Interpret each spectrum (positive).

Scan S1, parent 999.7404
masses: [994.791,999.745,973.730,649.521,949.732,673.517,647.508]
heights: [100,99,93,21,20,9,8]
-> Ion formula probably C65H100NaO6+. Another ion of the same compound would help confirm this. Eluted at 594 s.

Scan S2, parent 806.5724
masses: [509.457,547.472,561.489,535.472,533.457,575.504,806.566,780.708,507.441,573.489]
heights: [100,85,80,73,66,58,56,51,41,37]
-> Tentatively the lipid PC 38:6 (C46H80NO8P, [M+H]+). A better scan would help confirm this. Eluted at 595 s.
Peaks:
507.441 C32H59O4+
509.457 C32H61O4+
533.457 C34H61O4+
535.472 C34H63O4+
547.472 C35H63O4+
561.489 C36H65O4+
573.489 C37H65O4+
575.504 C37H67O4+
806.566 C46H81NO8P+ (precursor)

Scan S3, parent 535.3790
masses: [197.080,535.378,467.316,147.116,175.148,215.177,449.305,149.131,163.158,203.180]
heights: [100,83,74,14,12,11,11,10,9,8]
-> Mass differences fit C5H8 to 467.316. Tentative formulas, best first: C27H55N2O6S+, score 0.15. Eluted at 597 s.

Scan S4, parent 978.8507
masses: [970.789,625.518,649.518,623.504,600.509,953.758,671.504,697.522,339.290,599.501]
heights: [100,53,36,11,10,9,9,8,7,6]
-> Composition C63H112NO6+; not identified further. Eluted at 602 s.

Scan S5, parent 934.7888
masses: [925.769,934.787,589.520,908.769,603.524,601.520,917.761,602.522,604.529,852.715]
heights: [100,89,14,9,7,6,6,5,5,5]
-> Composition C60H104NO6+; not identified further. Eluted at 606 s.

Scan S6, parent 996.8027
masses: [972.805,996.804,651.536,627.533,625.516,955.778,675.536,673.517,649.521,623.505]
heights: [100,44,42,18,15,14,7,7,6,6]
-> Composition C65H106NO6+; not identified further. Eluted at 607 s.

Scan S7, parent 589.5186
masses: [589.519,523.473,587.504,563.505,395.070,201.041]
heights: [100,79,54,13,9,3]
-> Ion formula probably C38H69O4+. Eluted at 617 s.
Peaks:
523.473 C33H63O4+ (loss of C5H6)
563.505 C36H67O4+ (loss of C2H2)
589.519 C38H69O4+ (precursor)

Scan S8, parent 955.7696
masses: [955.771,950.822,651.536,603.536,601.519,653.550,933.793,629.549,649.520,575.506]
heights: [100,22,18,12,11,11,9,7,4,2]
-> Ion formula probably C61H104NaO6+. Eluted at 621 s.
Peaks:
575.506 C37H67O4+
955.771 C61H104NaO6+ (precursor)

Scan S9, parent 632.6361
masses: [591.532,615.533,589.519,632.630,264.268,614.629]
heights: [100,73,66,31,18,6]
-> Reads as inorganic or metal-containing ion. Eluted at 630 s.

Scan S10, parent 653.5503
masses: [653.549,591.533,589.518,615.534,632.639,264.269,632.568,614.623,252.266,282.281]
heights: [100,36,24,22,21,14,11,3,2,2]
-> Reads as inorganic or metal-containing ion. Eluted at 630 s.

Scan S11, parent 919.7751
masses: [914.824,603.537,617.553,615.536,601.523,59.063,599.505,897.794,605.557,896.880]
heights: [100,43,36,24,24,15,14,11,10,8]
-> Composition C58H104NaO6+; not identified further. Class: Glycerolipids. Another ion of the same compound would help confirm this. Eluted at 634 s.
Peaks:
601.523 C39H69O4+
603.537 C39H71O4+
617.553 C40H73O4+

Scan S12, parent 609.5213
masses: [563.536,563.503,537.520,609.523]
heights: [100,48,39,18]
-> Reads as inorganic or metal-containing ion. Eluted at 637 s.

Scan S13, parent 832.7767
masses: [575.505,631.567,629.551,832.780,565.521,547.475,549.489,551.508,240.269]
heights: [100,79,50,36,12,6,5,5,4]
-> Ion formula probably C53H102NO5+. Eluted at 640 s.
Peaks:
240.269 C16H34N+
547.475 C35H63O4+
549.489 C35H65O4+
565.521 C36H69O4+
575.505 C37H67O4+
631.567 C41H75O4+
832.780 C53H102NO5+ (precursor)

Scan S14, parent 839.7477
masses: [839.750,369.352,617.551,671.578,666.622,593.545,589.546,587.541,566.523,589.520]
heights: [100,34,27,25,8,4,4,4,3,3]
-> Ion formula probably C53H100NaO5+. Eluted at 643 s.

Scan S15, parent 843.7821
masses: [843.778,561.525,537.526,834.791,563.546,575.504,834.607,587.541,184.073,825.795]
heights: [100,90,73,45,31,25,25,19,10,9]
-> Ion formula probably C55H103O5+. Eluted at 645 s.
Peaks:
537.526 C35H69O3+
561.525 C37H69O3+
575.504 C37H67O4+
587.541 C39H71O3+
843.778 C55H103O5+ (precursor)

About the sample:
Sample origin: Rattus norvegicus
Study design: Rats received bilateral rotator cuff tears of the supraspinatus muscle. Muscle lipidomes were profiled at 0, 10, 30 and 60 days after surgery to follow changes over time.
Preparation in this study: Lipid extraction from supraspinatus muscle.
Material: supraspinatus muscle
Health: rotator cuff tear
Time: 30 days after surgery
Setting: right shoulder
Title: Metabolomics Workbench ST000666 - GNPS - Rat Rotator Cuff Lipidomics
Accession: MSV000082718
